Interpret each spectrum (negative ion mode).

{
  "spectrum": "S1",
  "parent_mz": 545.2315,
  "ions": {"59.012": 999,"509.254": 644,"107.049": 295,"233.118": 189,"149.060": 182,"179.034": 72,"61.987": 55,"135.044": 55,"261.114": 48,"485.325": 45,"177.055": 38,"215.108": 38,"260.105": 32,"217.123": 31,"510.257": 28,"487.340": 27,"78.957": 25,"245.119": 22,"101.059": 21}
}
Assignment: Best ion formula, uncertain: C30H38ClO7-. Energy setting: 27.5.

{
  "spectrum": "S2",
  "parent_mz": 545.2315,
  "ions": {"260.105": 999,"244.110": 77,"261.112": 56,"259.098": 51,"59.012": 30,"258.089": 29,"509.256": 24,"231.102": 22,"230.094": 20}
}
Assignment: Candidate ion formulas, none certain: C19H37N4O14- (score 0.12, explains 92%). Energy setting: 27.5.

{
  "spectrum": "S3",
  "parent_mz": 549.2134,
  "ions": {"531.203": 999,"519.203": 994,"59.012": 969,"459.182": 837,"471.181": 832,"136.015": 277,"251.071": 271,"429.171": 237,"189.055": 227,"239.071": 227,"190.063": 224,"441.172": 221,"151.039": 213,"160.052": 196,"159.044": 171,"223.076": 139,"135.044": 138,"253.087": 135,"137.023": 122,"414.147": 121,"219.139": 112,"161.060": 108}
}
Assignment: Tentatively Lappaol b, COc1cc(C2Oc3c(OC)cc(CC4C(=O)OCC4Cc4ccc(OC)c(OC)c4)cc3C2CO)ccc1O (C31H34O9, [M-H]-). (p = 0.68). Energy setting: 27.5.
Chance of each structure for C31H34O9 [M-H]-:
Lappaol b, COc1cc(C2Oc3c(OC)cc(CC4C(=O)OCC4Cc4ccc(OC)c(OC)c4)cc3C2CO)ccc1O 0.68
something else 0.32
Peaks:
m/z 189.055 C11H9O3-
m/z 190.063 C11H10O3-•
m/z 219.139 C14H19O2-
m/z 223.076 C15H11O2-
m/z 239.071 C15H11O3-
m/z 251.071 C16H11O3-
m/z 253.087 C16H13O3-
m/z 414.147 C26H22O5-•
m/z 429.171 C27H25O5- loss of C4H8O4
m/z 441.172 C28H25O5- loss of C3H8O4
m/z 459.182 C28H27O6- loss of C3H6O3
m/z 471.181 C29H27O6- loss of C2H6O3
m/z 519.203 C30H31O8- loss of CH2O
m/z 531.203 C31H31O8- loss of H2O

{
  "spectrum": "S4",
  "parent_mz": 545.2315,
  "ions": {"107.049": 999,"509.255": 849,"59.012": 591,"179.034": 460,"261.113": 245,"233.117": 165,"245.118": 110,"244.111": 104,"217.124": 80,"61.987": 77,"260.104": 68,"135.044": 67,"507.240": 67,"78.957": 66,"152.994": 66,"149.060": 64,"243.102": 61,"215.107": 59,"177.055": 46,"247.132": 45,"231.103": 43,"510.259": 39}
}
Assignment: Best ion formula, uncertain: C30H38ClO7-. Energy setting: 27.5.

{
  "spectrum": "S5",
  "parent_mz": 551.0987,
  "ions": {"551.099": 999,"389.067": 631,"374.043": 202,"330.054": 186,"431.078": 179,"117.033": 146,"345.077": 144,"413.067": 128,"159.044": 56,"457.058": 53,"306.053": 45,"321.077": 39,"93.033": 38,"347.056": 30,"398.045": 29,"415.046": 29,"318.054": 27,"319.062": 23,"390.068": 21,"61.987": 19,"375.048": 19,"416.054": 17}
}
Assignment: Likely formula C31H20O10 ([M-H]-, ion C31H19O10-). Class: Flavonoids. (p = 0.98). Energy setting: 27.5.
Chance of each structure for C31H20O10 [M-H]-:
Sequoiaflavone, COc1cc(O)c2c(=O)cc(-c3ccc(O)c(-c4c(O)cc(O)c5c(=O)cc(-c6ccc(O)cc6)oc45)c3)oc2c1 0.10
something else 0.90
Peaks:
m/z 321.077 C19H13O5-
m/z 345.077 C21H13O5-
m/z 347.056 C20H11O6-
m/z 389.067 C22H13O7- loss of C9H6O3
m/z 413.067 C24H13O7- loss of C7H6O3
m/z 431.078 C24H15O8- loss of C7H4O2
m/z 457.058 C25H13O9- loss of C6H6O
m/z 551.099 C31H19O10- (precursor)

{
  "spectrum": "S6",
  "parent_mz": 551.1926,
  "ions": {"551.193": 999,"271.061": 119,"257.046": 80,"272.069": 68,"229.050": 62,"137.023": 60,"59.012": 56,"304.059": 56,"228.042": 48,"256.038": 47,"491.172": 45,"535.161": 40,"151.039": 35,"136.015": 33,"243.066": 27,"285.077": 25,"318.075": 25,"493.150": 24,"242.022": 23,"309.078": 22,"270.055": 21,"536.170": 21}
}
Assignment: Best ion formula, uncertain: C30H31O10-. (p = 0.81). Energy setting: 27.5.
Peaks:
m/z 228.042 C13H8O4-•
m/z 229.050 C13H9O4-
m/z 243.066 C14H11O4-
m/z 256.038 C14H8O5-•
m/z 257.046 C14H9O5-
m/z 270.055 C15H10O5-•
m/z 271.061 C15H11O5-
m/z 272.069 C15H12O5-•
m/z 285.077 C16H13O5-
m/z 304.059 C15H12O7-•
m/z 309.078 C18H13O5-
m/z 318.075 C16H14O7-•
m/z 491.172 C28H27O8- loss of C2H4O2
m/z 493.150 C27H25O9- loss of C3H6O
m/z 535.161 C29H27O10- loss of CH4
m/z 536.170 C29H28O10-•
m/z 551.193 C30H31O10- (precursor)

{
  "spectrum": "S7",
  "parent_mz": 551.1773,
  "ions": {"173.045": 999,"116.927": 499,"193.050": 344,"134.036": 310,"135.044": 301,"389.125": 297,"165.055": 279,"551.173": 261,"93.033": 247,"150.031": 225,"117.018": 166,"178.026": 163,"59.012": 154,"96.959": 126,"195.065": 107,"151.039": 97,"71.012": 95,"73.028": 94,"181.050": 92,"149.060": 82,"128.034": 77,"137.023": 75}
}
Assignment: Neutral losses: C6H10O5 to 389.125. Low-mass fragments fit 150.031 C6H4N3O2-. Energy setting: 27.5.

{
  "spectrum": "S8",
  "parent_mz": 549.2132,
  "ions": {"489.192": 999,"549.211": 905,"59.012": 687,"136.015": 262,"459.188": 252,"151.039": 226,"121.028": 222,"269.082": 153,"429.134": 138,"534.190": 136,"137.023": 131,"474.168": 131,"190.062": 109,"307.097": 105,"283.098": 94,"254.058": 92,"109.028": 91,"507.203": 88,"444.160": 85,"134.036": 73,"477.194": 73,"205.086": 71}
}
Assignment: Neutral losses: C2H4O2 to 489.192. Energy setting: 27.5.

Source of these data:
Organism listed for the study: Ginkgo biloba
Acquired on: Q Exactive
Dataset: Reference metabolome of Ginkgo biloba, several tissues, redundant spectra removed
